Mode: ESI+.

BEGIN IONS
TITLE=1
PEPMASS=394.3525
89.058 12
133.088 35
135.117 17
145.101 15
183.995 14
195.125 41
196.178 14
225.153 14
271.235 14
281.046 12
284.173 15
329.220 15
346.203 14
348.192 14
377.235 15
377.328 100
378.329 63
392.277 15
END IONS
Mass differences fit NH3 to 377.328. Ion formula C21H48NO5+; adduct and structure open. This scan alone may not settle the call. RT 409 s.

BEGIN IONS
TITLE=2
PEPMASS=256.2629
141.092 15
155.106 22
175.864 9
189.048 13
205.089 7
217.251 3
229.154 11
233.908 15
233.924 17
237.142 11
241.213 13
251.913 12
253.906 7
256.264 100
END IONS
Ion formula C16H34NO+; adduct and structure open. This scan alone may not settle the call. Some main peaks are unassigned, so the spectrum may be mixed. RT 424 s.

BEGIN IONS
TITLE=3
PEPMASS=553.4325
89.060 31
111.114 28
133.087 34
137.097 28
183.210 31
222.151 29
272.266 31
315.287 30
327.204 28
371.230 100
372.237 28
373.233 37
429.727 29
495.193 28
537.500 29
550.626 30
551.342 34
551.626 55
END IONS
Ion formula C29H61O9+; adduct and structure open. This scan alone may not settle the call. Some main peaks are unassigned, so the spectrum may be mixed. RT 412 s.

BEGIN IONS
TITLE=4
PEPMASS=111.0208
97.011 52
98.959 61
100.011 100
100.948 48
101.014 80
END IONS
Ion formula probably C2H8O3P+. Some main peaks are unassigned, so the spectrum may be mixed. RT 453 s.

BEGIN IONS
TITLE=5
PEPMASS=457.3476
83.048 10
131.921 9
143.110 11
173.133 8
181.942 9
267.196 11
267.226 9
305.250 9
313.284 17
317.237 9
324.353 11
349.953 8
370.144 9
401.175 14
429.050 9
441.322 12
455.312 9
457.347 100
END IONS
Ion formula C24H50NaO6+; adduct and structure open. This ion alone may not settle the call. RT 442 s.

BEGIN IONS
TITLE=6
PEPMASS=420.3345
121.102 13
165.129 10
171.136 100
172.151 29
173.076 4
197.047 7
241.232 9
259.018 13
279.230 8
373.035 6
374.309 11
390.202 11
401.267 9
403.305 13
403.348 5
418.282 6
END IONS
Fragment formulas: 403.305 C22H43O6+, 171.136 C10H19O2+, 165.129 C11H17O+, 121.102 C9H13+. Tentatively Triethylene glycol bis(2-ethylhexanoate), CCCCC(CC)C(=O)OCCOCCOCCOC(=O)C(CC)CCCC (C22H42O6, [M+NH4]+). RT 442 s.
Ranked candidates for C22H42O6 [M+NH4]+: Triethylene glycol bis(2-ethylhexanoate), CCCCC(CC)C(=O)OCCOCCOCCOC(=O)C(CC)CCCC (56%); something else (44%)

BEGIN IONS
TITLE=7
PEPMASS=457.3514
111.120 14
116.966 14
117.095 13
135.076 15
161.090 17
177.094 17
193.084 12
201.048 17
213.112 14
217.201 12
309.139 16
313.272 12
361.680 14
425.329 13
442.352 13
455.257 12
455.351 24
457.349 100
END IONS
Mass differences fit CH4O to 425.329. Ion formula probably C24H50NaO6+. This ion alone may not settle the call. Some main peaks are unassigned, so the spectrum may be mixed. RT 437 s.

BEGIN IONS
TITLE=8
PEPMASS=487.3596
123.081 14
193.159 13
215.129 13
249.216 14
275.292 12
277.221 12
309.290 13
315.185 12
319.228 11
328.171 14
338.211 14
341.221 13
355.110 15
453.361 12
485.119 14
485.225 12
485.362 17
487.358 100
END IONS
Ion formula probably C25H52NaO7+. This ion alone may not settle the call. Some main peaks are unassigned, so the spectrum may be mixed. RT 416 s.

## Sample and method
Mass spectrometer: maXis
Run type: blank
Method: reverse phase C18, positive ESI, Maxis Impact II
Data set: Lululemon clothes study
